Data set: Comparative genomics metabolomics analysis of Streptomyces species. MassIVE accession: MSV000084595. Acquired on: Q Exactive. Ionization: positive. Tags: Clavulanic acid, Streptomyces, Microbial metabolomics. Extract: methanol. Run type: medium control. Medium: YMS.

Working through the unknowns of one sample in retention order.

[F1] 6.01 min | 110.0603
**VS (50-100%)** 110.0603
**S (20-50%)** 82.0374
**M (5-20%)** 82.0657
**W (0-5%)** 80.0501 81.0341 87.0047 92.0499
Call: C6H8NO+; most likely C6H7NO as [M+H]+. No structure assigned.

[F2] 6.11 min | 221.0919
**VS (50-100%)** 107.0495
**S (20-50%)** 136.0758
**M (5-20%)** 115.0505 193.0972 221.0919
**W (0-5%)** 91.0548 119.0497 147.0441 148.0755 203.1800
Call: [M+H]+ of C11H12N2O3; probably O=C1CNC(=O)C(Cc2ccc(O)cc2)N1 or a near isomer. Class: Carboxylic acids and derivatives.
Assigned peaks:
m/z 107.0495 C7H7O+
m/z 115.0505 C4H7N2O2+
m/z 136.0758 C8H10NO+ (loss of C3H3NO2)
m/z 147.0441 C9H7O2+ (loss of C2H6N2O)
m/z 193.0972 C10H13N2O2+ (loss of CO)
m/z 221.0919 C11H13N2O3+ precursor
Structure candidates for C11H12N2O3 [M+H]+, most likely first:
O=C1CNC(=O)C(Cc2ccc(O)cc2)N1 (0.72)
5-[(4-hydroxyphenyl)methyl]-1,3-diazinane-2,4-dione, O=C1NCC(Cc2ccc(O)cc2)C(=O)N1 (0.03)
not listed (0.25)

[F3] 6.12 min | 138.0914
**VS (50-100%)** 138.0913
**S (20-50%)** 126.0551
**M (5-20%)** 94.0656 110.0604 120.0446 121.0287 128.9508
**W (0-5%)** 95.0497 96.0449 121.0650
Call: C8H12NO+; most likely C8H11NO as [M+H]+. No structure assigned.

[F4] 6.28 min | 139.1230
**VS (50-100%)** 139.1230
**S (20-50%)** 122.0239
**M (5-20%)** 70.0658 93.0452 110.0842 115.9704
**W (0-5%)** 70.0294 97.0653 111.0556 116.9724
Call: Tentative composition C8H15N2+.

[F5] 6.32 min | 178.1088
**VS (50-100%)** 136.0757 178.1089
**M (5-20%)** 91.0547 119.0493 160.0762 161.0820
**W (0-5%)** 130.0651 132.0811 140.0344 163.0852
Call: Tentative composition C8H12N5+.

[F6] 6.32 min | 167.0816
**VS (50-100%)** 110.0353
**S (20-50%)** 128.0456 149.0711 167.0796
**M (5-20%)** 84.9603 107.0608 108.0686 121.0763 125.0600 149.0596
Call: C8H11N2O2+; most likely C8H10N2O2 as [M+H]+. No structure assigned.

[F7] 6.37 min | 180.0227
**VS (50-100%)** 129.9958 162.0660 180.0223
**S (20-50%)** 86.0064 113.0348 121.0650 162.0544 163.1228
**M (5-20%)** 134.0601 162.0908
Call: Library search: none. No confident formula.

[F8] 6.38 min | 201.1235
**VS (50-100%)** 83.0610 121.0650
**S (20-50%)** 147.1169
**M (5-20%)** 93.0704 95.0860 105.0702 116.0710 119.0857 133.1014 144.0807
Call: The ion is C9H17N2O3+. A better scan would help confirm this.
Assigned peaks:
m/z 83.0610 C4H7N2+
m/z 93.0704 C7H9+
m/z 95.0860 C7H11+
m/z 105.0702 C8H9+ (loss of CH8N2O3)
m/z 116.0710 C5H10NO2+ (loss of C4H7NO)
m/z 121.0650 C8H9O+ (loss of CH8N2O2)

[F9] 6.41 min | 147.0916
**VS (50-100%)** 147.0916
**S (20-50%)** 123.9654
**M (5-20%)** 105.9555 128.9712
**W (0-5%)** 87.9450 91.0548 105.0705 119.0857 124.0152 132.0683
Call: Tentative composition C9H11N2+. A better scan would help confirm this.

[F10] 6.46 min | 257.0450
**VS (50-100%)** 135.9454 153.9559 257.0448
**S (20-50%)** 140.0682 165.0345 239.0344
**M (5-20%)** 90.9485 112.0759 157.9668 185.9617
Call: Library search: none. No confident formula. Losses from the precursor: H2O to 239.0344. Fragments with one fitting formula: 112.0759 C6H10NO+.

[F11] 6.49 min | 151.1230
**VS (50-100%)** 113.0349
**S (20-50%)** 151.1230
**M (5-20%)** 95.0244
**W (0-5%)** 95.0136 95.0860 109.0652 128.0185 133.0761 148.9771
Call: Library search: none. No confident formula.

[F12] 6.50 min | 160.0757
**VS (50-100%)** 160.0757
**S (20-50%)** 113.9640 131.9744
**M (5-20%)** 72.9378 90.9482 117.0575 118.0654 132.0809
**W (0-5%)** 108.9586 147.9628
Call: C10H10NO+; most likely C10H9NO as [M+H]+. No structure assigned.

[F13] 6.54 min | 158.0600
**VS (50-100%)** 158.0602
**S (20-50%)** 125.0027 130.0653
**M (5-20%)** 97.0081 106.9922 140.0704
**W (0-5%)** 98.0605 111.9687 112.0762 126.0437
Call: The ion is C10H8NO+.

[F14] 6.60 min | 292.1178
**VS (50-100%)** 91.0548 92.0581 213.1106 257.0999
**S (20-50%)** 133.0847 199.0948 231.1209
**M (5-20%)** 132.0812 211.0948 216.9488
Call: The ion is C15H18NO5+. A better scan would help confirm this.

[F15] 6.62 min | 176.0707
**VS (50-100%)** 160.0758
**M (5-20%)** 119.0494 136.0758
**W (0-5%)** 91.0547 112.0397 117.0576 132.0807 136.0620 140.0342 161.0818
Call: The ion is C10H10NO2+.

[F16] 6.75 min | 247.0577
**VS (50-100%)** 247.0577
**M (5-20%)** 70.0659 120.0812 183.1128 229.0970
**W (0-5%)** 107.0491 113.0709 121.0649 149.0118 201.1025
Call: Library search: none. No confident formula. Fragments with one fitting formula: 121.0649 C8H9O+, 113.0709 C5H9N2O+, 107.0491 C7H7O+.

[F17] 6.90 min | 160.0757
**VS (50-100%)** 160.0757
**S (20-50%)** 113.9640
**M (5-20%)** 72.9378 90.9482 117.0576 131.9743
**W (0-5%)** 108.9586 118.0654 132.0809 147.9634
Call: The ion is C10H10NO+.

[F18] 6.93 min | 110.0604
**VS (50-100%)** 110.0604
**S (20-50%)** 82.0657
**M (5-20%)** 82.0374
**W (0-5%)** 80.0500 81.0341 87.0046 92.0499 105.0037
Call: C6H8NO+; most likely C6H7NO as [M+H]+. No structure assigned.
Assigned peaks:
m/z 80.0500 C5H6N+ (loss of CH2O)
m/z 81.0341 C5H5O+ (loss of CH3N)
m/z 82.0657 C5H8N+ (loss of CO)
m/z 92.0499 C6H6N+ (loss of H2O)
m/z 110.0604 C6H8NO+ precursor

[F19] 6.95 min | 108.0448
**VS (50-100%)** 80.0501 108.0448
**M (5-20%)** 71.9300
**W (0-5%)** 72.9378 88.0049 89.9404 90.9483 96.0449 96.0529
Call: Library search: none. No confident formula. Losses from the precursor: CO to 80.0501. Fragments with one fitting formula: 80.0501 C5H6N+.

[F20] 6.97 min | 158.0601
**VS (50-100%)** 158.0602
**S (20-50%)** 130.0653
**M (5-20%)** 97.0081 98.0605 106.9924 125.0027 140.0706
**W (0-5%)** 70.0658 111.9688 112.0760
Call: The ion is C10H8NO+.

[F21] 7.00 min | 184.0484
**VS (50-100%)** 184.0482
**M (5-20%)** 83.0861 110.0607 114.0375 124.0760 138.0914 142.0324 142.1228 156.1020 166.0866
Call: Tentative composition C8H7N3NaO+. This ion alone may not settle the call.

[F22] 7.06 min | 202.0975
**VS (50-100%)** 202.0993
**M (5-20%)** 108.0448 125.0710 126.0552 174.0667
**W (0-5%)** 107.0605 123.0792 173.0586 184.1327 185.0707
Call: Tentative composition C11H12N3O+.
Assigned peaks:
m/z 107.0605 C6H7N2+ (loss of C5H5NO)
m/z 108.0448 C6H6NO+ (loss of C5H6N2)
m/z 123.0792 C6H9N3+•
m/z 125.0710 C6H9N2O+ (loss of C5H3N)
m/z 173.0586 C9H7N3O+•
m/z 174.0667 C9H8N3O+ (loss of C2H4)
m/z 185.0707 C11H9N2O+ (loss of NH3)
m/z 202.0993 C11H12N3O+ precursor

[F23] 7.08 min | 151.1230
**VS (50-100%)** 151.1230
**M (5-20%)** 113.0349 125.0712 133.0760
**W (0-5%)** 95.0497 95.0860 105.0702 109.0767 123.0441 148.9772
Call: Tentative composition C9H15N2+. This spectrum alone may not be enough to confirm it.

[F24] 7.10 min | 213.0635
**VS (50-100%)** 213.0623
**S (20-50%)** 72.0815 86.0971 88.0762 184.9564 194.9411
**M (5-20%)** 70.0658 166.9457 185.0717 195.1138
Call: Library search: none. No confident formula. Fragments with one fitting formula: 88.0762 C4H10NO+.

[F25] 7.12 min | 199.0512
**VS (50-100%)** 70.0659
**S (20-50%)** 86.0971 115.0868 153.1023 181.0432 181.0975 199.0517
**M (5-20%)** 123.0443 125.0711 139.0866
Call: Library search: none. No confident formula. Fragments with one fitting formula: 125.0711 C6H9N2O+, 123.0443 C7H7O2+.

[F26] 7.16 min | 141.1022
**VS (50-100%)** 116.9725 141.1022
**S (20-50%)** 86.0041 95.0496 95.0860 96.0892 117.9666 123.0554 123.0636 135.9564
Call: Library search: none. No confident formula. Fragments with one fitting formula: 95.0860 C7H11+, 95.0496 C6H7O+.

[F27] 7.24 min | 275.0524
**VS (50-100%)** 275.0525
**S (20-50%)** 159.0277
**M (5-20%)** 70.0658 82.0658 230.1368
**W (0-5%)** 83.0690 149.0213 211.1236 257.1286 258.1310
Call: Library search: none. No confident formula. Fragments with one fitting formula: 70.0658 C4H8N+.

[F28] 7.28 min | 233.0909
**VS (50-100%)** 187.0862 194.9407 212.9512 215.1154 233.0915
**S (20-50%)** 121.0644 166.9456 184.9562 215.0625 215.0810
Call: The ion is C12H13N2O3+.

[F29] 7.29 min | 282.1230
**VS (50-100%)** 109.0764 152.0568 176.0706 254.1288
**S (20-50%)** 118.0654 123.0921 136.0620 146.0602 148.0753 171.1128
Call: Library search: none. No confident formula. Losses from the precursor: CO to 254.1288. Fragments with one fitting formula: 171.1128 C8H15N2O2+, 136.0620 C5H6N5+, 123.0921 C7H11N2+, 118.0654 C8H8N+, 109.0764 C6H9N2+.

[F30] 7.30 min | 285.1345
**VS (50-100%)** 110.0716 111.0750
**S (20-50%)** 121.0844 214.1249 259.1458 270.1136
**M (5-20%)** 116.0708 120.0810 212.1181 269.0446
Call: [M+H]+ of C15H16N4O2; a weak lead is CYCLO(-HIS-PHE), O=C1NC(Cc2cnc[nH]2)C(=O)NC1Cc1ccccc1 or something close to it. Class: Carboxylic acids and derivatives. A better scan would help confirm this.
Assigned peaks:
m/z 110.0716 C5H8N3+
m/z 116.0708 C5H10NO2+
m/z 120.0810 C8H10N+
m/z 212.1181 C13H14N3+ (loss of C2H3NO2)
Structure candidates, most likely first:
CYCLO(-HIS-PHE), O=C1NC(Cc2cnc[nH]2)C(=O)NC1Cc1ccccc1 as [M+H]+ (0.66)
Phe-his, NC(Cc1ccccc1)C(=O)NC(Cc1cnc[nH]1)C(=O)O as [M+H-H2O]+ (0.09)
not listed (0.25)
